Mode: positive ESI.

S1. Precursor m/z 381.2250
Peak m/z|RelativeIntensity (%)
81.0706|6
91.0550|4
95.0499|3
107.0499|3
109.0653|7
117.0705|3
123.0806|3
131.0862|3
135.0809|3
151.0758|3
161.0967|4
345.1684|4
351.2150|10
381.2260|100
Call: Losses from the precursor: CH2O to 351.2150. By mass alone: 151.0758 C9H11O2+, 135.0809 C9H11O+, 131.0862 C10H11+, 123.0806 C8H11O+, 117.0705 C9H9+, 109.0653 C7H9O+. RT 7.9 min.

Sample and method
Source: Pseudo-nitzschia australis
Acquired on: Q Exactive
Study design: Non-targeted metabolomics of cell extracts from several Pseudo-nitzschia diatom species, compared with standards of domoic acid related compounds. The design compares species, with one extract per species.
This injection: material: cell extract; extract: 20% methanol; method: Q Exactive, positive mode, top5 DDA
Dataset: Pseudonitzschia Cell Extracts 191228
